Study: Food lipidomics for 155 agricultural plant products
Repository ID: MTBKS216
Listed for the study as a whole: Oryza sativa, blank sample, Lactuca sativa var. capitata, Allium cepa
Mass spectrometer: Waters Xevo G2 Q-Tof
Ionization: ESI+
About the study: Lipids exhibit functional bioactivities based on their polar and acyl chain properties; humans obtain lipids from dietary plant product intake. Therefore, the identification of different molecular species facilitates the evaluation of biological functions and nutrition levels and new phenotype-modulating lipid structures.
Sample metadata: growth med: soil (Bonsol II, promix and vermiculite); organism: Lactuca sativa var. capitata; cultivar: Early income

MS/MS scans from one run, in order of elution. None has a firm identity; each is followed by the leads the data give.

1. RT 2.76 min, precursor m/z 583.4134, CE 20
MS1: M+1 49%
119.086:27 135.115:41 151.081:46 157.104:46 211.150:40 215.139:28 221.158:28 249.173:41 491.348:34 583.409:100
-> Ion formula C40H55O3+; adduct and structure open. This ion alone may not settle the call. Some main peaks are unassigned, so the spectrum may be mixed.

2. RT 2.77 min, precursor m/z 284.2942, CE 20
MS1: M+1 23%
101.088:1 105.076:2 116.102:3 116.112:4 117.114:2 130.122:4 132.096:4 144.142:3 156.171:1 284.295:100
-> Ion formula probably C18H38NO+.

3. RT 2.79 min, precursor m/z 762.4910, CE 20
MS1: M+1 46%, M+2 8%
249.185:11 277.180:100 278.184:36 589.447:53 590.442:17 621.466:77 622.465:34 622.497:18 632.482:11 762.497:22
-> A weak lead: PE 34:3;O3, C39H72NO11P, [M+H]+.
Annotated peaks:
  762.497 = C39H73NO11P+ precursor
  590.442 = C35H60NO6+
  589.447 = C36H61O6+
  277.180 = C17H25O3+
  249.185 = C16H25O2+

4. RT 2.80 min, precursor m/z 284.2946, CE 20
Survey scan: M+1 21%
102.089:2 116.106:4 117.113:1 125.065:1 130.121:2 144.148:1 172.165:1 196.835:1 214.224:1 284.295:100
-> Tentatively N,N-dimethylhexadecanamide, CCCCCCCCCCCCCCCC(=O)N(C)C or a related isomer (C18H37NO, [M+H]+).

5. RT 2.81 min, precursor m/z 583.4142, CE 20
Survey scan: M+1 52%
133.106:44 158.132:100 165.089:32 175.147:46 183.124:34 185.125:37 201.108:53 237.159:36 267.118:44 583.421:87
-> Ion formula probably C40H55O3+. A better scan would help confirm this. Some main peaks are unassigned, so the spectrum may be mixed.

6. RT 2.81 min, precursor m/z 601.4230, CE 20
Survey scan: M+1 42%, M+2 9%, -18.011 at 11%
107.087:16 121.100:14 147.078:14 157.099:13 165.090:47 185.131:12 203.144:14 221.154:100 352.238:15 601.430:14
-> Ion formula probably C40H57O4+.
Annotated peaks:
  601.430 = C40H57O4+ precursor
  221.154 = C14H21O2+
  203.144 = C14H19O+
  185.131 = C14H17+
  165.090 = C10H13O2+
  121.100 = C9H13+
  107.087 = C8H11+

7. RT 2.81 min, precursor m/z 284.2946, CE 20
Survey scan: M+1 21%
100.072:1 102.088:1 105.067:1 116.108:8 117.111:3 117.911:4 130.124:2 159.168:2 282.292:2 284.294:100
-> Ion C18H38NO+, likely [M+H]+ of C18H37NO; structure open.

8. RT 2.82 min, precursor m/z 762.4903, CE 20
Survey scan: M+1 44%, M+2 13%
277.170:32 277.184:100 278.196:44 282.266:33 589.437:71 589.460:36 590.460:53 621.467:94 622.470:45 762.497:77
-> Mass differences fit C2H8NO4P to 621.467.

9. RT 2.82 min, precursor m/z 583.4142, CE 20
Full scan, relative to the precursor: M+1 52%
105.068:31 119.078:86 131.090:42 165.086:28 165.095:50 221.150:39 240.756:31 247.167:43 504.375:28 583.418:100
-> Ion formula probably C40H55O3+. A better scan would help confirm this. Some main peaks are unassigned, so the spectrum may be mixed.

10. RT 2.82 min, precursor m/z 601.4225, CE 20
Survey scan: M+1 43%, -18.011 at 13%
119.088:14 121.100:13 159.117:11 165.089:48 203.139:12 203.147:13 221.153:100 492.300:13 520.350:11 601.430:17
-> Ion formula probably C40H57O4+.
Annotated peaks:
  601.430 = C40H57O4+ precursor
  221.153 = C14H21O2+
  165.089 = C10H13O2+
  159.117 = C12H15+
  121.100 = C9H13+

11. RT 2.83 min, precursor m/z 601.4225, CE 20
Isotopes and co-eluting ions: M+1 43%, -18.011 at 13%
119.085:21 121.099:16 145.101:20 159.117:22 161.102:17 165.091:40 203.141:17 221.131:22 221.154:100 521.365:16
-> Ion formula probably C40H57O4+.
Annotated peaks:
  521.365 = C34H49O4+ (loss of C6H8)
  221.154 = C14H21O2+
  221.131 = C17H17+
  203.141 = C14H19O+
  165.091 = C10H13O2+
  159.117 = C12H15+
  145.101 = C11H13+
  119.085 = C9H11+

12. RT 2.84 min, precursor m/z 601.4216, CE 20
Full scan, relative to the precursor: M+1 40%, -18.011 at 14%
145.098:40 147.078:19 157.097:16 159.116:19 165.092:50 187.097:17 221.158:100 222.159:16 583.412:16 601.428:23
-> Ion formula probably C40H57O4+. A better scan would help confirm this. Some main peaks are unassigned, so the spectrum may be mixed.

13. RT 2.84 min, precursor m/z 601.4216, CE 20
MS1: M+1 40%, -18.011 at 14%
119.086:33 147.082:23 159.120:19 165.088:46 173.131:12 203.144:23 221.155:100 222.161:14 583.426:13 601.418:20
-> Ion formula C40H57O4+; adduct and structure open. Class: Prenol lipids. A better scan would help confirm this.
Annotated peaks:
  221.155 = C14H21O2+
  203.144 = C14H19O+
  173.131 = C13H17+
  147.082 = C10H11O+
  119.086 = C9H11+

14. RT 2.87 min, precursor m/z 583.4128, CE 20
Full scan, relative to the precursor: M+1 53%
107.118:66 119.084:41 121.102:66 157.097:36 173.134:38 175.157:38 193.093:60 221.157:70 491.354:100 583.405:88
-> By mass alone: 121.102 C9H13+.

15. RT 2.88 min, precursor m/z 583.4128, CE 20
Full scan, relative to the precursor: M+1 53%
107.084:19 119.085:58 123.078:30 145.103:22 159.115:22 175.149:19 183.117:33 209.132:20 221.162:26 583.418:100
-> Ion formula probably C40H55O3+.

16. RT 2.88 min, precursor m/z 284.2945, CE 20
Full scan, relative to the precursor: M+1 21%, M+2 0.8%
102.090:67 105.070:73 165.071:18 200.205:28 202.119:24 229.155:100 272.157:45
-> Ion formula probably C18H38NO+. Some main peaks are unassigned, so the spectrum may be mixed.

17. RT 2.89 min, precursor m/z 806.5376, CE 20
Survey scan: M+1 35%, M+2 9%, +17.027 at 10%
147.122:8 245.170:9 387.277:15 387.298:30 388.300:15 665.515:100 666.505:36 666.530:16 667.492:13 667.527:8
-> A weak lead: PE 40:7;O, C45H76NO9P, [M+H]+.
Annotated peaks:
  665.515 = C43H69O5+

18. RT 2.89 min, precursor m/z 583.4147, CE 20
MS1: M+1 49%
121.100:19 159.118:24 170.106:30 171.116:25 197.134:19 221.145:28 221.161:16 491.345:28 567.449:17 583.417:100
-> Ion formula probably C40H55O3+. A better scan would help confirm this.

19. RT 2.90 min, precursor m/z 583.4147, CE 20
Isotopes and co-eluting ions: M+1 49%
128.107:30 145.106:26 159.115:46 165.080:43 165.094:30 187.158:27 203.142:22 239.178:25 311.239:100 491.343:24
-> Ion formula probably C40H55O3+. A better scan would help confirm this. Some main peaks are unassigned, so the spectrum may be mixed.

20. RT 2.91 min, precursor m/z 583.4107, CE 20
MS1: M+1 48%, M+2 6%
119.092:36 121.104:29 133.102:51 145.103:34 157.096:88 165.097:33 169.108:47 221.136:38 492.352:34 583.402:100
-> Mass differences fit C3H9NO2 to 492.352.

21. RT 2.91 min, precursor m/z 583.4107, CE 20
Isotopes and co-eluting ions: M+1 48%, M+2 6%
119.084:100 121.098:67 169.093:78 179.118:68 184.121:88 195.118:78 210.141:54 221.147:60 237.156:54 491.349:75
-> Ion formula probably C40H55O3+. A better scan would help confirm this. Some main peaks are unassigned, so the spectrum may be mixed.

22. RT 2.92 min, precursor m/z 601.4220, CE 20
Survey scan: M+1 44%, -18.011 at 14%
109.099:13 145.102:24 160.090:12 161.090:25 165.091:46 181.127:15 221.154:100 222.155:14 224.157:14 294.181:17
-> Ion formula C40H57O4+; adduct and structure open. Class: Prenol lipids. A better scan would help confirm this.
Annotated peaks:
  221.154 = C14H21O2+
  165.091 = C10H13O2+
  145.102 = C11H13+
  109.099 = C8H13+

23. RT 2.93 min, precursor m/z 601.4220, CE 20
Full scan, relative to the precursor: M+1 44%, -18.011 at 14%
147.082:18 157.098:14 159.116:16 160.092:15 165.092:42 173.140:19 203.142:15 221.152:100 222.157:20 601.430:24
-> Ion formula C40H57O4+; adduct and structure open. Class: Prenol lipids. A better scan would help confirm this.
Annotated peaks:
  601.430 = C40H57O4+ precursor
  221.152 = C14H21O2+
  203.142 = C14H19O+
  165.092 = C10H13O2+
  159.116 = C12H15+
  147.082 = C10H11O+

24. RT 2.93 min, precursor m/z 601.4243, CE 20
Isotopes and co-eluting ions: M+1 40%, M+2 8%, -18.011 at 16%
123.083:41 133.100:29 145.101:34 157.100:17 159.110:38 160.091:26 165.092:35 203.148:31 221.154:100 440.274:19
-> Ion formula probably C40H57O4+. Class: Prenol lipids.
Annotated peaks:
  221.154 = C14H21O2+
  165.092 = C10H13O2+
  157.100 = C12H13+
  145.101 = C11H13+
  133.100 = C10H13+

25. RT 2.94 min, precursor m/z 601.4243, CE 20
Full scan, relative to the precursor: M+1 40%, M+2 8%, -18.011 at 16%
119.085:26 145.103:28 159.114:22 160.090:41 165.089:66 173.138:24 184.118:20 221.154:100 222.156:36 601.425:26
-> Ion formula C40H57O4+; adduct and structure open. A better scan would help confirm this. Some main peaks are unassigned, so the spectrum may be mixed.

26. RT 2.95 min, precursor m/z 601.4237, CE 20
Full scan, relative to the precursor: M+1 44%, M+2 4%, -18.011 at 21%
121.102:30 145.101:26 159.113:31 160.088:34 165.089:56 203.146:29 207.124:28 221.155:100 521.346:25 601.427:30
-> Ion formula probably C40H57O4+.
Annotated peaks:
  601.427 = C40H57O4+ precursor
  521.346 = C37H45O2+ (loss of C3H12O2)
  221.155 = C14H21O2+
  165.089 = C10H13O2+
  145.101 = C11H13+
  121.102 = C9H13+
Ranked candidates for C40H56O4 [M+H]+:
  25% violaxanthin, CC(C=CC=C(C)C=CC12OC1(C)CC(O)CC2(C)C)=CC=CC=C(C)C=CC=C(C)C=CC12OC1(C)CC(O)CC2(C)C
  9% capsorubin, CC(C=CC=C(C)C=CC(=O)C1(C)CC(O)CC1(C)C)=CC=CC=C(C)C=CC=C(C)C=CC(=O)C1(C)CC(O)CC1(C)C
  8% 9'-cis-neoxanthin, CC(C=C=C1C(C)(C)CC(O)CC1(C)O)=CC=CC(C)=CC=CC=C(C)C=CC=C(C)C=CC12OC1(C)CC(O)CC2(C)C
  58% something else

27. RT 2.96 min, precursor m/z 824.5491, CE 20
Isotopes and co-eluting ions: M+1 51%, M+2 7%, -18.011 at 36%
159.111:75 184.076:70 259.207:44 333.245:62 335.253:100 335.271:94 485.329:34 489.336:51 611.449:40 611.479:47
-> No confident match or formula.

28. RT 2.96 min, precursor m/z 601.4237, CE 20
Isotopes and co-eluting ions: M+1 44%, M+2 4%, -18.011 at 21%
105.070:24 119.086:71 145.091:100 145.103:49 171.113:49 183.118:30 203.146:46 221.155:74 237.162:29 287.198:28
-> Ion formula probably C40H57O4+.

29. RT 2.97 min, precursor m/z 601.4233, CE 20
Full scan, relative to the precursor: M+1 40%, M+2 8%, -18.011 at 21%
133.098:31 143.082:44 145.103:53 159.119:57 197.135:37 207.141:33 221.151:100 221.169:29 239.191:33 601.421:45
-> Ion formula C40H57O4+; adduct and structure open. A better scan would help confirm this. Some main peaks are unassigned, so the spectrum may be mixed.

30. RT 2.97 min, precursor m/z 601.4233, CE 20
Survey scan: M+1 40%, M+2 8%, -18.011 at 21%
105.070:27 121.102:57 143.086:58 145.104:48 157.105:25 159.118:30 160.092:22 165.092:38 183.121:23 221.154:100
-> Ion formula C40H57O4+; adduct and structure open. Class: Prenol lipids. A better scan would help confirm this.
Annotated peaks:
  221.154 = C14H21O2+
  165.092 = C10H13O2+
  159.118 = C12H15+
  143.086 = C11H11+
  121.102 = C9H13+
  105.070 = C8H9+

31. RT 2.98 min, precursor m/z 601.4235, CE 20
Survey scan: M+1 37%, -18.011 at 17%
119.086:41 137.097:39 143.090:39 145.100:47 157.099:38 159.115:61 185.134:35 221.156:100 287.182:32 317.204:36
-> Ion formula C40H57O4+; adduct and structure open. A better scan would help confirm this. Some main peaks are unassigned, so the spectrum may be mixed.

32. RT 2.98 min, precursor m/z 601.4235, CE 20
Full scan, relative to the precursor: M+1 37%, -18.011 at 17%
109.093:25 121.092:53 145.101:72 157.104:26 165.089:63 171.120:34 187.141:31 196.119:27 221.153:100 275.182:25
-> Ion formula C40H57O4+; adduct and structure open. A better scan would help confirm this. Some main peaks are unassigned, so the spectrum may be mixed.

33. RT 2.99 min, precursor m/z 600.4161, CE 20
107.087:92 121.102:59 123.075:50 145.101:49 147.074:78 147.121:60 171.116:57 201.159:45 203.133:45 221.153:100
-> By mass alone: 121.102 C9H13+, 107.087 C8H11+.

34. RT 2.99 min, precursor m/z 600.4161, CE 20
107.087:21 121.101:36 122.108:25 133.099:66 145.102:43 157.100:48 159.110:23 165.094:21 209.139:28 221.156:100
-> By mass alone: 107.087 C8H11+.
